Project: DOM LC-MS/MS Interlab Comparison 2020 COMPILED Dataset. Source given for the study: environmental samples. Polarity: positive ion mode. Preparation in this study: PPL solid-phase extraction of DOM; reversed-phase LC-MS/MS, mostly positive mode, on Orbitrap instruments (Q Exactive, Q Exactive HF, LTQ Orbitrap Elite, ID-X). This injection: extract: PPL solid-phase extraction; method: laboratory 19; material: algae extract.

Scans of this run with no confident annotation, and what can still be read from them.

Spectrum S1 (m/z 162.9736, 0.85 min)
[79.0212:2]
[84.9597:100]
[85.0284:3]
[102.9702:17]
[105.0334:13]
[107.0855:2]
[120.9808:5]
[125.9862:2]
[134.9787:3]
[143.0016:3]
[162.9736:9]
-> Reads as inorganic or metal-containing ion.

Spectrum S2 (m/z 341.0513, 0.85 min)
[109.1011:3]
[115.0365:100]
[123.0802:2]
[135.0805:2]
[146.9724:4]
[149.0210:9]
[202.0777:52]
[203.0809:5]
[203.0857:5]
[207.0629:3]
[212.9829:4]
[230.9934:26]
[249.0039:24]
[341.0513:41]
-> [M+Na]+ of C9H18O10S; a weak lead is O=S(=O)(O)CC1OC(OCC(O)CO)C(O)C(O)C1O or something close to it. Likely class: Glycerolipids.
Annotated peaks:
  115.0365 C3H8NaO3+
  146.9724 C2H4NaO4S+ (loss of C7H14O6)
  249.0039 C6H10NaO7S+ (loss of C3H8O3)
  341.0513 precursor
Possible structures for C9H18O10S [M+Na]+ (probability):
  O=S(=O)(O)CC1OC(OCC(O)CO)C(O)C(O)C1O (0.58)
  O=S(=O)(O)CC1OC(OC(CO)CO)C(O)C(O)C1O (0.13)
  something else (0.29)

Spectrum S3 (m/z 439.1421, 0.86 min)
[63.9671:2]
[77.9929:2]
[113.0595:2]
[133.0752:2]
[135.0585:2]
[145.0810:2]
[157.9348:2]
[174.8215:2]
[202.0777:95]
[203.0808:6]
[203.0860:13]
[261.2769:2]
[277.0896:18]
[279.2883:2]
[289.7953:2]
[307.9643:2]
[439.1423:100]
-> The ion is C15H28NaO13+. This scan alone may not settle the call.

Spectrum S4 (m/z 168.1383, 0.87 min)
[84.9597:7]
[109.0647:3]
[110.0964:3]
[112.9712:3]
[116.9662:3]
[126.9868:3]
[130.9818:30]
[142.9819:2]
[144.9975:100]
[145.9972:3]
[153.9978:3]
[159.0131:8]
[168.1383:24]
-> Ion formula probably C10H18NO+. This scan alone may not settle the call. Some main peaks are unassigned, so the spectrum may be mixed.

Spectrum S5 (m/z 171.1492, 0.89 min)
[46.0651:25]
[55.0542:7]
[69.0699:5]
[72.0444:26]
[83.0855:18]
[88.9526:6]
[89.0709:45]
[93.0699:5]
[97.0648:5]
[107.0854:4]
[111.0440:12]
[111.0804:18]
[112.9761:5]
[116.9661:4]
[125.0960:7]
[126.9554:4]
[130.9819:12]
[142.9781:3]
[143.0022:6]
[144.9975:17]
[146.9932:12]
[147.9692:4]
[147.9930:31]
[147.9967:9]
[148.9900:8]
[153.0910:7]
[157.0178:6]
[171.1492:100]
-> Ion C9H19N2O+, likely [M+H]+ of C9H18N2O; structure open.
Annotated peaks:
  46.0651 C2H8N+ (loss of C7H11NO)
  55.0542 C4H7+ (loss of C5H12N2O)
  69.0699 C5H9+ (loss of C4H10N2O)
  72.0444 C3H6NO+ (loss of C6H13N)
  83.0855 C6H11+ (loss of C3H8N2O)
  89.0709 C3H9N2O+ (loss of C6H10)
  93.0699 C7H9+ (loss of C2H10N2O)
  97.0648 C6H9O+ (loss of C3H10N2)
  107.0854 C8H11+ (loss of CH8N2O)
  111.0804 C7H11O+ (loss of C2H8N2)
  171.1492 precursor

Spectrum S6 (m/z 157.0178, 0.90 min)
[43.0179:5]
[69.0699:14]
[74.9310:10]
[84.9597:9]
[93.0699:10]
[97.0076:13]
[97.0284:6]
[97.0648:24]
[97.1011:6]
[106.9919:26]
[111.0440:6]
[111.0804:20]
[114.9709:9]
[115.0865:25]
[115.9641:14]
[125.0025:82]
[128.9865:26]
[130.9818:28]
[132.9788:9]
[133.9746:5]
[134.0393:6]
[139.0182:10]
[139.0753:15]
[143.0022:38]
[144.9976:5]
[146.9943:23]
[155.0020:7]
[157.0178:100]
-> Neutral losses: C2H4 to 128.9865, C3H6 to 114.9709. Fragments with one fitting formula: 111.0440 C6H7O2+, 97.0284 C5H5O2+, 43.0179 C2H3O+.

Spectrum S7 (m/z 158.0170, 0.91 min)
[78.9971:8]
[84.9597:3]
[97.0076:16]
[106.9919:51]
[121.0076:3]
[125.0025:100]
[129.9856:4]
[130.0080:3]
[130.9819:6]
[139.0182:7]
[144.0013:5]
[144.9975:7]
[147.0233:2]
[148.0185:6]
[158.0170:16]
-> Reads as calcium adduct ion (CaC6H11Cl+).

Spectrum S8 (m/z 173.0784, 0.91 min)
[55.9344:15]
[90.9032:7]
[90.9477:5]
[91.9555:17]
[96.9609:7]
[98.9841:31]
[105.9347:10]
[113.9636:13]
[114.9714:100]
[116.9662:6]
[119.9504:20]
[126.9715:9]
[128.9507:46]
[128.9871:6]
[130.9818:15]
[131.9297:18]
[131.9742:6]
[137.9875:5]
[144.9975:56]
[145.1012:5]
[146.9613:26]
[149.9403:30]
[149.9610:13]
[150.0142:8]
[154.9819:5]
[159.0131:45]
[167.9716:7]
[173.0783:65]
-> Ion formula probably C6H14NaO4+. This scan alone may not settle the call. Some main peaks are unassigned, so the spectrum may be mixed.
